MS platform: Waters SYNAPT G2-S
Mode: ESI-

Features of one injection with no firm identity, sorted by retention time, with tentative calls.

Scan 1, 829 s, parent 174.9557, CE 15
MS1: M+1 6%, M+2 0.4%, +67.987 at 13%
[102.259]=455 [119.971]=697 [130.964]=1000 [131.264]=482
Reads as inorganic or metal-containing ion. This scan alone may not settle the call.

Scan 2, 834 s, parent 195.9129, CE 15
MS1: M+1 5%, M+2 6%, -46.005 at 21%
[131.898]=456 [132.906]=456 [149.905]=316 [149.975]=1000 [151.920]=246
Composition C5HCl3NO-; not identified further. This scan alone may not settle the call. Some main peaks are unassigned, so the spectrum may be mixed.

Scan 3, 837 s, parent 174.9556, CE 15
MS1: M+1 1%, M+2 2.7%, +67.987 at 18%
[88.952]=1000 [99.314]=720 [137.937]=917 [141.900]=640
Reads as inorganic or metal-containing ion. This scan alone may not settle the call.

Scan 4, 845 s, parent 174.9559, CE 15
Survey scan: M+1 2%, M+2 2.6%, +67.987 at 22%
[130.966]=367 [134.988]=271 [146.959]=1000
Reads as inorganic or metal-containing ion. This scan alone may not settle the call.

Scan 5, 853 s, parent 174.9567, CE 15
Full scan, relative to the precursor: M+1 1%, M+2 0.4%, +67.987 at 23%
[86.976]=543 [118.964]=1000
Reads as inorganic or metal-containing ion. This scan alone may not settle the call.

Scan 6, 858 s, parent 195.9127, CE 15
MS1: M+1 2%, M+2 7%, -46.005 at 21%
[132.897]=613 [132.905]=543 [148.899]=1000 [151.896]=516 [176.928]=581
Tentative composition C5HCl3NO-. This scan alone may not settle the call. Some main peaks are unassigned, so the spectrum may be mixed.

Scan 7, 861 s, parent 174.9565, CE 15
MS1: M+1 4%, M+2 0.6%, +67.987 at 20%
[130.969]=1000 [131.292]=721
Reads as inorganic or metal-containing ion. This scan alone may not settle the call.

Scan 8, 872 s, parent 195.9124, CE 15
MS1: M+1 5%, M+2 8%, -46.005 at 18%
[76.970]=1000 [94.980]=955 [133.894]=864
Tentative composition C5HCl3NO-. This scan alone may not settle the call. Some main peaks are unassigned, so the spectrum may be mixed.

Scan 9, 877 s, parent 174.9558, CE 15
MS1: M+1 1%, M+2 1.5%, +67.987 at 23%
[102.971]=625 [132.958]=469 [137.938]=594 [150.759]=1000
Probably not a sample metabolite as such: calcium adduct ion, CaC3H3O6-. This scan alone may not settle the call.

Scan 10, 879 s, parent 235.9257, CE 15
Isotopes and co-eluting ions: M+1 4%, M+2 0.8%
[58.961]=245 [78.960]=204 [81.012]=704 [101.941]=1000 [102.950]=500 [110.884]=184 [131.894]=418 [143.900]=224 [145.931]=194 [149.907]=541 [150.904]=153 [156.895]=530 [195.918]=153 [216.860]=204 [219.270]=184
Reads as inorganic or metal-containing ion. This scan alone may not settle the call.

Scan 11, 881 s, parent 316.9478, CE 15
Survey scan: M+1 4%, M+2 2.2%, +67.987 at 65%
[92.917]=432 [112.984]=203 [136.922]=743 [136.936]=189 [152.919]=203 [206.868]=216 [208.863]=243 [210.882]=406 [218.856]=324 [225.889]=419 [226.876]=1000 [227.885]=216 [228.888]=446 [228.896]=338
Reads as inorganic or metal-containing ion. This scan alone may not settle the call.

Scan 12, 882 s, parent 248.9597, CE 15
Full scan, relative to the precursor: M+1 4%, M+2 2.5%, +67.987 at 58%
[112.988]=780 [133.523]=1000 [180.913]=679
Reads as inorganic or metal-containing ion. This scan alone may not settle the call.

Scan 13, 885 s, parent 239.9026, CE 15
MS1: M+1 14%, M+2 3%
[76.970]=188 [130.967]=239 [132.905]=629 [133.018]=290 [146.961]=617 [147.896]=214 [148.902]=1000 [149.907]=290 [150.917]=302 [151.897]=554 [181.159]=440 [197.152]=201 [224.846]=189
Reads as inorganic or metal-containing ion. This scan alone may not settle the call.

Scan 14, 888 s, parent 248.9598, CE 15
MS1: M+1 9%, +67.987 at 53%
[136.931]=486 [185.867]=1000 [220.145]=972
Reads as inorganic or metal-containing ion. This scan alone may not settle the call.

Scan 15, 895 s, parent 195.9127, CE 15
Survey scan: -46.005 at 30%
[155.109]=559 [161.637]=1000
Tentative composition C5HCl3NO-. This scan alone may not settle the call. Some main peaks are unassigned, so the spectrum may be mixed.

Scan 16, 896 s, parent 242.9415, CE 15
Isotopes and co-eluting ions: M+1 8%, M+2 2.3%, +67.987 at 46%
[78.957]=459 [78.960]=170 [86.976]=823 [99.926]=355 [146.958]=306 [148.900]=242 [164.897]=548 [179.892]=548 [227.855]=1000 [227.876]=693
Reads as inorganic or metal-containing ion. This scan alone may not settle the call.
